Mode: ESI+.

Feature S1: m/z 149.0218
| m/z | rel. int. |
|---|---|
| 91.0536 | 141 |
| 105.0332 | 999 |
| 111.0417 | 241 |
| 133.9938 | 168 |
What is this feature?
Ion formula probably C6H6NaO3+. Another ion of the same compound would help confirm this. RT 2.0 min.

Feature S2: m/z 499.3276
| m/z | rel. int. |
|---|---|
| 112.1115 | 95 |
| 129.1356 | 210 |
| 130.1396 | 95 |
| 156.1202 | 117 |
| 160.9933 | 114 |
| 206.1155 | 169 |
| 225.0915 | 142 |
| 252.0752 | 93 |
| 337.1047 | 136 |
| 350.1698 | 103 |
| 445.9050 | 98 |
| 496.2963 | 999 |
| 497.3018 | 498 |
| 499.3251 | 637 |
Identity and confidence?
Ion formula probably C28H43N4O4+. This scan alone may not settle the call. Much of the strong signal is not assigned to this ion. RT 2.4 min.

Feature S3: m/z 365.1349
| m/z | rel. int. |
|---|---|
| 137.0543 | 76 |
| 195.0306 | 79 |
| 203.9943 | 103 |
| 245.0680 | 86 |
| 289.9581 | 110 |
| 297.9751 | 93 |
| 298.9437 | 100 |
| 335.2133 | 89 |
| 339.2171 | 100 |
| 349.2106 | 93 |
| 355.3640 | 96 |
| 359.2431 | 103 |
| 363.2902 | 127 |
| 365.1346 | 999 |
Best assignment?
Ion formula probably C20H22NaO5+. Another ion of the same compound would help confirm this. RT 1.7 min.

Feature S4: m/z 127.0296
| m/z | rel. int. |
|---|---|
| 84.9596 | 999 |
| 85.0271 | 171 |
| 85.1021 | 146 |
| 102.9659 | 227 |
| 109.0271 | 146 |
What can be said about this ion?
Likely inorganic or metal-containing ion. RT 1.6 min.

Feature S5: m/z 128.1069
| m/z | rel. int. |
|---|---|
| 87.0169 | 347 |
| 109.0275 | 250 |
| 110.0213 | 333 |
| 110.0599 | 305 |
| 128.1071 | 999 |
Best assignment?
Composition C7H14NO+; not identified further. RT 0.8 min.

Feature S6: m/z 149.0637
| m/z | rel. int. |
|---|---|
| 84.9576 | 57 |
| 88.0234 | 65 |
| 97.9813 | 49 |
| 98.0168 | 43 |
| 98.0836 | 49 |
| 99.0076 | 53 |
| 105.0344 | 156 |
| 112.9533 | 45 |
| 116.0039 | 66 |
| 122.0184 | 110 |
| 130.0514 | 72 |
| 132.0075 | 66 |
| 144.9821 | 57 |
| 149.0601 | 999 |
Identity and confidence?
No confident match or formula. RT 1.1 min.

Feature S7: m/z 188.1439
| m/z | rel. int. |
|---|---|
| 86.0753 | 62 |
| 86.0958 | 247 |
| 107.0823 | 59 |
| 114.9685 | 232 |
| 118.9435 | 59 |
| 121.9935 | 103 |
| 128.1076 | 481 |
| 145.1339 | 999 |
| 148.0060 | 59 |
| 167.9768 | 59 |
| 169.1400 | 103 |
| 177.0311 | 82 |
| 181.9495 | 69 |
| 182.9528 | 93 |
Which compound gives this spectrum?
Not annotated. RT 0.8 min.

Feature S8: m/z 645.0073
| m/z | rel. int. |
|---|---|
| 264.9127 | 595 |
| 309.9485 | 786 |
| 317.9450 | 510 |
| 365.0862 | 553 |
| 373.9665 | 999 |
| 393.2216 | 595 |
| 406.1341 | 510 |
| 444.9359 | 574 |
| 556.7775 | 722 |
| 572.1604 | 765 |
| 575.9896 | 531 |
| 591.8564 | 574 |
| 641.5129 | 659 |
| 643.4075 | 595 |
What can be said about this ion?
Likely inorganic or metal-containing ion. RT 0.9 min.

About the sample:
Organism: Homo sapiens
Instrument: impact
Study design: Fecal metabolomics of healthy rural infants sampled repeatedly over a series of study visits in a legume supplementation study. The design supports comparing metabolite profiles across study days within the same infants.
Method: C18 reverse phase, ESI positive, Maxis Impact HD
Time: day 6
Material: feces
Clinical group: healthy
Extract: ethanol-water (9:1)
Study: Malawi Legume Study
Keywords: Stool, metabolomics
Repository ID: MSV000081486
